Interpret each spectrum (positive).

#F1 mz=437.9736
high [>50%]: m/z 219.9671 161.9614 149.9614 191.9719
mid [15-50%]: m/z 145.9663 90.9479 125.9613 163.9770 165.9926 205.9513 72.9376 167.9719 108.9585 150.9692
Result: Reads as inorganic or metal-containing ion. RT = 5.5 min

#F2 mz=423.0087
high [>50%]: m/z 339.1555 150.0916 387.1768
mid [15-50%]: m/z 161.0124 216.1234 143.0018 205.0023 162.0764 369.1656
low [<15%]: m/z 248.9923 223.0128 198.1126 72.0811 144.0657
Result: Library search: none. No confident formula. By mass alone: 150.0916 C9H12NO+, 144.0657 C6H10NO3+, 72.0811 C4H10N+. RT = 5.1 min

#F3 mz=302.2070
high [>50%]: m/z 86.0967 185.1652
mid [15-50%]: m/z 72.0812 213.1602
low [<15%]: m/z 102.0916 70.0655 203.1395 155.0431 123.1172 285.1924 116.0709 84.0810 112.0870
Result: Tentatively Ile-Val-Ala, CCC(C)C(N)C(=O)NC(C(=O)NC(C)C(=O)O)C(C)C or a related isomer (C14H27N3O4, [M+H]+). Likely class: Polypeptides. RT = 5.5 min.
Peak formulas, by exact mass: 70.0655 = C4H8N+; 72.0812 = C4H10N+; 86.0967 = C5H12N+; 102.0916 = C5H12NO+; 185.1652 = C10H21N2O+; 203.1395 = C9H19N2O3+ (C5H9NO lost); 213.1602 = C11H21N2O2+ (C3H7NO2 lost)
Candidates for C14H27N3O4 [M+H]+, with the chance of each: Ile-Val-Ala, CCC(C)C(N)C(=O)NC(C(=O)NC(C)C(=O)O)C(C)C 0.12; Val-Ile-Ala, CCC(C)C(NC(=O)C(N)C(C)C)C(=O)NC(C)C(=O)O 0.04; Leu-Val-Ala, CC(C)CC(N)C(=O)NC(C(=O)NC(C)C(=O)O)C(C)C 0.03; something else 0.81

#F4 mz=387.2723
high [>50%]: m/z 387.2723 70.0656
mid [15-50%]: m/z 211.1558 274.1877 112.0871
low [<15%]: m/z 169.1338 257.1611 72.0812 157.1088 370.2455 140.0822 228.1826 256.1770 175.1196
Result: Ion C17H35N6O4+, likely [M+H]+ of C17H34N6O4; structure open. Likely class: Polypeptides. RT = 5.5 min.
Peak formulas, by exact mass: 70.0656 = C4H8N+; 72.0812 = C4H10N+; 112.0871 = C5H10N3+; 140.0822 = C6H10N3O+; 157.1088 = C6H13N4O+; 169.1338 = C9H17N2O+; 175.1196 = C6H15N4O2+; 211.1558 = C10H19N4O+; 228.1826 = C10H22N5O+; 256.1770 = C11H22N5O2+; 257.1611 = C11H21N4O3+; 274.1877 = C11H24N5O3+; 370.2455 = C17H32N5O4+ (NH3 lost); 387.2723 = precursor
Candidates for C17H34N6O4 [M+H]+, with the chance of each: Arg-Val-Ile, CCC(C)C(NC(=O)C(NC(=O)C(N)CCCN=C(N)N)C(C)C)C(=O)O 0.17; Arg-Val-Leu, CC(C)CC(NC(=O)C(NC(=O)C(N)CCCN=C(N)N)C(C)C)C(=O)O 0.09; something else 0.74

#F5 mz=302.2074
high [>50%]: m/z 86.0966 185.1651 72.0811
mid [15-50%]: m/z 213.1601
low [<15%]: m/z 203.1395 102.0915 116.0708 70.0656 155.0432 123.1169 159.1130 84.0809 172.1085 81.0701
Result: Tentatively Ile-Val-Ala, CCC(C)C(N)C(=O)NC(C(=O)NC(C)C(=O)O)C(C)C or a related isomer (C14H27N3O4, [M+H]+). Likely class: Polypeptides. RT = 5.2 min.
Peak formulas, by exact mass: 72.0811 = C4H10N+; 86.0966 = C5H12N+; 102.0915 = C5H12NO+; 185.1651 = C10H21N2O+; 203.1395 = C9H19N2O3+ (C5H9NO lost); 213.1601 = C11H21N2O2+ (C3H7NO2 lost)
Candidates for C14H27N3O4 [M+H]+, with the chance of each: Ile-Val-Ala, CCC(C)C(N)C(=O)NC(C(=O)NC(C)C(=O)O)C(C)C 0.12; Val-Ile-Ala, CCC(C)C(NC(=O)C(N)C(C)C)C(=O)NC(C)C(=O)O 0.04; Leu-Val-Ala, CC(C)CC(N)C(=O)NC(C(=O)NC(C)C(=O)O)C(C)C 0.03; something else 0.81

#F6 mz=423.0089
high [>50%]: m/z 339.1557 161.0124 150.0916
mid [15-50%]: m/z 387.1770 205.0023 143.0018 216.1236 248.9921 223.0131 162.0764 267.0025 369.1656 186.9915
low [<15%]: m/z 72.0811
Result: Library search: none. No confident formula. By mass alone: 162.0764 C6H12NO4+, 150.0916 C9H12NO+, 72.0811 C4H10N+. RT = 5.3 min

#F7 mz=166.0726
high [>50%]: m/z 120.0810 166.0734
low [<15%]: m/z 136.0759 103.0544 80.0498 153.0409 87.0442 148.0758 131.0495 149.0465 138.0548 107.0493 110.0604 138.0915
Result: Ion formula probably C6H8N5O+. RT = 5.2 min

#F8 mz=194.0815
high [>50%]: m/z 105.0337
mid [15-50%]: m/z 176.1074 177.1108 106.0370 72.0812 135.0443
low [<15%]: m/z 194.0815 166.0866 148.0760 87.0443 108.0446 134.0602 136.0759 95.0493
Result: Ion C10H12NO3+, likely [M+H]+ of C10H11NO3; structure open. RT = 5.5 min

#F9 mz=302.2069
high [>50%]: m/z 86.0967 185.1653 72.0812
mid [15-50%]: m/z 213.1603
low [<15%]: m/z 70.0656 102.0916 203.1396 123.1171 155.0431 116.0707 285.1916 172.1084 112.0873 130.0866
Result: Tentatively Ile-Val-Ala, CCC(C)C(N)C(=O)NC(C(=O)NC(C)C(=O)O)C(C)C or a related isomer (C14H27N3O4, [M+H]+). Likely class: Polypeptides. RT = 5.4 min.
Peak formulas, by exact mass: 70.0656 = C4H8N+; 72.0812 = C4H10N+; 86.0967 = C5H12N+; 102.0916 = C5H12NO+; 185.1653 = C10H21N2O+; 203.1396 = C9H19N2O3+ (C5H9NO lost); 213.1603 = C11H21N2O2+ (C3H7NO2 lost)
Candidates for C14H27N3O4 [M+H]+, with the chance of each: Ile-Val-Ala, CCC(C)C(N)C(=O)NC(C(=O)NC(C)C(=O)O)C(C)C 0.12; Val-Ile-Ala, CCC(C)C(NC(=O)C(N)C(C)C)C(=O)NC(C)C(=O)O 0.04; Leu-Val-Ala, CC(C)CC(N)C(=O)NC(C(=O)NC(C)C(=O)O)C(C)C 0.03; something else 0.81

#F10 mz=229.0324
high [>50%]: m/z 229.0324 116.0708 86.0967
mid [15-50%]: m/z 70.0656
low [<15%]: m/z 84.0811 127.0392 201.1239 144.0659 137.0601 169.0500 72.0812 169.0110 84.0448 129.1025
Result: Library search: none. No confident formula. By mass alone: 127.0392 C6H7O3+. RT = 5.4 min

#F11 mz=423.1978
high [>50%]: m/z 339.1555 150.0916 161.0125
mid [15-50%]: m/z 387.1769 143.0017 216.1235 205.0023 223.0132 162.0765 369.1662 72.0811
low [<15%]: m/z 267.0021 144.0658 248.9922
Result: Ion C17H31N2O10+, likely [M+H]+ of C17H30N2O10; structure open. Likely class: Carboxylic acids and derivatives. RT = 5.3 min.
Peak formulas, by exact mass: 72.0811 = C4H10N+; 144.0658 = C6H10NO3+; 150.0916 = C9H12NO+; 162.0765 = C6H12NO4+; 216.1235 = C10H18NO4+; 339.1555 = C16H23N2O6+ (CH8O4 lost); 369.1662 = C17H25N2O7+ (3 H2O lost); 387.1769 = C17H27N2O8+ (2 H2O lost)

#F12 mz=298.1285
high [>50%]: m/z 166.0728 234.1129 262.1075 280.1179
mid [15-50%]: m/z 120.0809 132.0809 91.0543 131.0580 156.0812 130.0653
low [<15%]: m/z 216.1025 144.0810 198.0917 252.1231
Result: Ion C14H20NO6+, likely [M+H]+ of C14H19NO6; structure open. Likely class: Carboxylic acids and derivatives. RT = 5.2 min.
Peak formulas, by exact mass: 91.0543 = C7H7+; 120.0809 = C8H10N+; 130.0653 = C9H8N+; 132.0809 = C9H10N+; 144.0810 = C10H10N+; 156.0812 = C11H10N+; 198.0917 = C13H12NO+; 216.1025 = C13H14NO2+ (CH6O4 lost); 234.1129 = C13H16NO3+ (CH2O2 + H2O lost); 252.1231 = C13H18NO4+ (CH2O2 lost); 262.1075 = C14H16NO4+ (2 H2O lost); 280.1179 = C14H18NO5+ (H2O lost)
Candidates for C14H19NO6 [M+H]+, with the chance of each: O=C(O)C(Cc1ccccc1)NCC(=O)C(O)C(O)CO 0.17; O=C(O)C(Cc1ccccc1)NCC1(O)OCC(O)C1O 0.14; something else 0.69

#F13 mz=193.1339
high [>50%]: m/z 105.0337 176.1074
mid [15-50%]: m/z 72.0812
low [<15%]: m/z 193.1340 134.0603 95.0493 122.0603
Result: Tentatively Aminobutyl benzamide, NCCCCNC(=O)c1ccccc1 (C11H16N2O, [M+H]+). Likely class: Benzene and substituted derivatives. RT = 5.6 min.
Peak formulas, by exact mass: 72.0812 = C4H10N+; 105.0337 = C7H5O+ (C4H12N2 lost); 134.0603 = C8H8NO+ (C3H9N lost); 176.1074 = C11H14NO+ (NH3 lost); 193.1340 = precursor
Candidates for C11H16N2O [M+H]+, with the chance of each: Aminobutyl benzamide, NCCCCNC(=O)c1ccccc1 0.68; something else 0.32

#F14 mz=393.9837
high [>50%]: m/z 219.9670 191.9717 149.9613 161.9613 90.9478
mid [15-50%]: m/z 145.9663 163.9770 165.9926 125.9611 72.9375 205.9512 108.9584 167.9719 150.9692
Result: Reads as inorganic or metal-containing ion. RT = 5.3 min

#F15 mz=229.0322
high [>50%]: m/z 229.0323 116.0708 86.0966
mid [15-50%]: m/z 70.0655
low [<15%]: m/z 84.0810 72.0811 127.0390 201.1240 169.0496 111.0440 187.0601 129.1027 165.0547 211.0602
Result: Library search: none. No confident formula. RT = 5.3 min

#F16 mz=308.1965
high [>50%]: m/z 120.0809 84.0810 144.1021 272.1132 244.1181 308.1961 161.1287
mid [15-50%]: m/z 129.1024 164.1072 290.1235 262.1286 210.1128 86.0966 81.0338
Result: Ion formula probably C16H26N3O3+. RT = 5.2 min.
Peak formulas, by exact mass: 81.0338 = C5H5O+; 84.0810 = C5H10N+; 86.0966 = C5H12N+; 120.0809 = C8H10N+; 129.1024 = C6H13N2O+; 144.1021 = C7H14NO2+; 161.1287 = C7H17N2O2+; 164.1072 = C10H14NO+; 210.1128 = C11H16NO3+ (C5H10N2 lost); 308.1961 = precursor

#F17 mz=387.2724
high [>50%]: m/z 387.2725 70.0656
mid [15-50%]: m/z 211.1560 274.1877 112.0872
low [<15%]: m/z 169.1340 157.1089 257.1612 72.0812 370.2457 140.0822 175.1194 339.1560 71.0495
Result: Ion C17H35N6O4+, likely [M+H]+ of C17H34N6O4; structure open. Likely class: Polypeptides. RT = 5.4 min.
Peak formulas, by exact mass: 70.0656 = C4H8N+; 71.0495 = C4H7O+; 72.0812 = C4H10N+; 112.0872 = C5H10N3+; 140.0822 = C6H10N3O+; 157.1089 = C6H13N4O+; 169.1340 = C9H17N2O+; 175.1194 = C6H15N4O2+; 211.1560 = C10H19N4O+; 257.1612 = C11H21N4O3+; 274.1877 = C11H24N5O3+; 370.2457 = C17H32N5O4+ (NH3 lost); 387.2725 = precursor
Candidates for C17H34N6O4 [M+H]+, with the chance of each: Arg-Val-Ile, CCC(C)C(NC(=O)C(NC(=O)C(N)CCCN=C(N)N)C(C)C)C(=O)O 0.17; Arg-Val-Leu, CC(C)CC(NC(=O)C(NC(=O)C(N)CCCN=C(N)N)C(C)C)C(=O)O 0.09; something else 0.74

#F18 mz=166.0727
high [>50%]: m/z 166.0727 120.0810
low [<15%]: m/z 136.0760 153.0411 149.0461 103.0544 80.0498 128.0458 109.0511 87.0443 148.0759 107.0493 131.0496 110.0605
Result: Ion formula probably C6H8N5O+. RT = 5.5 min

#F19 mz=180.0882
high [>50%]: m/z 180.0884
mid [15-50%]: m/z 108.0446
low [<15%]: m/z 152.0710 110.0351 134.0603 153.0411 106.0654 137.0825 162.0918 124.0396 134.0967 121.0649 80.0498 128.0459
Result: Ion C7H10N5O+, likely [M+H]+ of C7H9N5O; structure open. RT = 5.4 min

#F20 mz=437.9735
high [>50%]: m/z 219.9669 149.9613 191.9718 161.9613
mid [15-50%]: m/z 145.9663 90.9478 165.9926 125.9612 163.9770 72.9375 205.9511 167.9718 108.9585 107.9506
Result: Reads as inorganic or metal-containing ion. RT = 5.3 min

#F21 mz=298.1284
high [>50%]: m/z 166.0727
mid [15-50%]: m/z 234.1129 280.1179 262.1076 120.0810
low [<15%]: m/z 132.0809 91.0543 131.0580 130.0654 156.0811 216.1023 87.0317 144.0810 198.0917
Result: Ion C14H20NO6+, likely [M+H]+ of C14H19NO6; structure open. Likely class: Carboxylic acids and derivatives. RT = 5.3 min.
Peak formulas, by exact mass: 91.0543 = C7H7+; 120.0810 = C8H10N+; 130.0654 = C9H8N+; 132.0809 = C9H10N+; 144.0810 = C10H10N+; 156.0811 = C11H10N+; 198.0917 = C13H12NO+; 216.1023 = C13H14NO2+ (CH6O4 lost); 234.1129 = C13H16NO3+ (CH2O2 + H2O lost); 262.1076 = C14H16NO4+ (2 H2O lost); 280.1179 = C14H18NO5+ (H2O lost)
Candidates for C14H19NO6 [M+H]+, with the chance of each: O=C(O)C(Cc1ccccc1)NCC(=O)C(O)C(O)CO 0.17; O=C(O)C(Cc1ccccc1)NCC1(O)OCC(O)C1O 0.14; something else 0.69

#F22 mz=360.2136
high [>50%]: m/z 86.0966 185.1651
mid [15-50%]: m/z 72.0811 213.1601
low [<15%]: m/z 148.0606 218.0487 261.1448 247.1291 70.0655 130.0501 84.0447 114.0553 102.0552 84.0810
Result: Tentatively Ile-Val-Glu, CCC(C)C(N)C(=O)NC(C(=O)NC(CCC(=O)O)C(=O)O)C(C)C or a related isomer (C16H29N3O6, [M+H]+). Likely class: Polypeptides. RT = 5.3 min.
Peak formulas, by exact mass: 72.0811 = C4H10N+; 86.0966 = C5H12N+; 148.0606 = C5H10NO4+; 185.1651 = C10H21N2O+; 213.1601 = C11H21N2O2+; 247.1291 = C10H19N2O5+; 261.1448 = C11H21N2O5+ (C5H9NO lost)
Candidates for C16H29N3O6 [M+H]+, with the chance of each: Ile-Val-Glu, CCC(C)C(N)C(=O)NC(C(=O)NC(CCC(=O)O)C(=O)O)C(C)C 0.29; Leu-Val-Glu, CC(C)CC(N)C(=O)NC(C(=O)NC(CCC(=O)O)C(=O)O)C(C)C 0.06; Val-Ile-Glu, CCC(C)C(NC(=O)C(N)C(C)C)C(=O)NC(CCC(=O)O)C(=O)O 0.04; something else 0.61

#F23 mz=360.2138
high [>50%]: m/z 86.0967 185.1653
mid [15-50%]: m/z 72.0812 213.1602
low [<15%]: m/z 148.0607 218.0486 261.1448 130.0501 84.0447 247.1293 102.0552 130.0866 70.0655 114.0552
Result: Tentatively Ile-Val-Glu, CCC(C)C(N)C(=O)NC(C(=O)NC(CCC(=O)O)C(=O)O)C(C)C or a related isomer (C16H29N3O6, [M+H]+). Likely class: Polypeptides. RT = 5.4 min.
Peak formulas, by exact mass: 72.0812 = C4H10N+; 86.0967 = C5H12N+; 148.0607 = C5H10NO4+; 185.1653 = C10H21N2O+; 213.1602 = C11H21N2O2+; 261.1448 = C11H21N2O5+ (C5H9NO lost)
Candidates for C16H29N3O6 [M+H]+, with the chance of each: Ile-Val-Glu, CCC(C)C(N)C(=O)NC(C(=O)NC(CCC(=O)O)C(=O)O)C(C)C 0.29; Leu-Val-Glu, CC(C)CC(N)C(=O)NC(C(=O)NC(CCC(=O)O)C(=O)O)C(C)C 0.06; Val-Ile-Glu, CCC(C)C(NC(=O)C(N)C(C)C)C(=O)NC(CCC(=O)O)C(=O)O 0.04; something else 0.61

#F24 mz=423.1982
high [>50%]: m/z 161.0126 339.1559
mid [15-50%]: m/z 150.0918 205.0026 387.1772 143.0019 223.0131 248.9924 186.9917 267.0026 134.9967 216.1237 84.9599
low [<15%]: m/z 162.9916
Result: Ion C17H31N2O10+, likely [M+H]+ of C17H30N2O10; structure open. RT = 5.4 min

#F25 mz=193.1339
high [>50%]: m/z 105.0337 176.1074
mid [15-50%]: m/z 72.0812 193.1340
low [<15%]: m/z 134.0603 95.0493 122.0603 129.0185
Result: Tentatively Aminobutyl benzamide, NCCCCNC(=O)c1ccccc1 (C11H16N2O, [M+H]+). Likely class: Benzene and substituted derivatives. RT = 5.4 min.
Peak formulas, by exact mass: 72.0812 = C4H10N+; 105.0337 = C7H5O+ (C4H12N2 lost); 134.0603 = C8H8NO+ (C3H9N lost); 176.1074 = C11H14NO+ (NH3 lost); 193.1340 = precursor
Candidates for C11H16N2O [M+H]+, with the chance of each: Aminobutyl benzamide, NCCCCNC(=O)c1ccccc1 0.68; something else 0.32

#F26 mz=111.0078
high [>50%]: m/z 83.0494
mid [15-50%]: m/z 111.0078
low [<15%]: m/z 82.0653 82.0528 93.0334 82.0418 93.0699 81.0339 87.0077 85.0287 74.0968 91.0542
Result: Ion formula C5H3O3+; adduct and structure open. Possibly formed in the source. RT = 5.2 min

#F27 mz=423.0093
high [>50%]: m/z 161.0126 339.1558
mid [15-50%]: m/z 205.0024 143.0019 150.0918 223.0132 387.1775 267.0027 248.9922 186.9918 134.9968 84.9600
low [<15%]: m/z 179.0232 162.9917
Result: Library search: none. No confident formula. By mass alone: 150.0918 C9H12NO+. RT = 5.5 min

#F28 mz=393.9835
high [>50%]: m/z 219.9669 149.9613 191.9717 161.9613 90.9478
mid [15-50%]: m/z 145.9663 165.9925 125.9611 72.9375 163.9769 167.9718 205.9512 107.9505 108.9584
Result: Reads as inorganic or metal-containing ion. RT = 5.2 min

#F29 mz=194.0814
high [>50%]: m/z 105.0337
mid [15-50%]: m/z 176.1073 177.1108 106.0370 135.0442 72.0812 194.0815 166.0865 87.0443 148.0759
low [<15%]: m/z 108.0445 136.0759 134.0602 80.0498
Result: Ion C10H12NO3+, likely [M+H]+ of C10H11NO3; structure open. RT = 5.3 min.
Peak formulas, by exact mass: 80.0498 = C5H6N+; 87.0443 = C4H7O2+; 105.0337 = C7H5O+ (C3H7NO2 lost); 108.0445 = C6H6NO+ (C4H6O2 lost); 134.0602 = C8H8NO+ (C2H4O2 lost); 135.0442 = C8H7O2+ (C2H5NO lost); 136.0759 = C8H10NO+ (C2H2O2 lost); 148.0759 = C9H10NO+ (CH2O2 lost); 166.0865 = C9H12NO2+ (CO lost); 194.0815 = precursor
Candidates for C10H11NO3 [M+H]+, with the chance of each: Betamipron, O=C(O)CCNC(=O)c1ccccc1 0.17; N-Benzoyl-DL-alanine, CC(NC(=O)c1ccccc1)C(=O)O 0.06; something else 0.77

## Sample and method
Source: Solanum lycopersicum
Acquired on: Q Exactive
Material: Endocarp
Extract: methanol-water (1:1)
Method: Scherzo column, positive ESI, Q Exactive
Title: Tomato Endophyte Positive Mode
Tags: Tomato, Endophyte
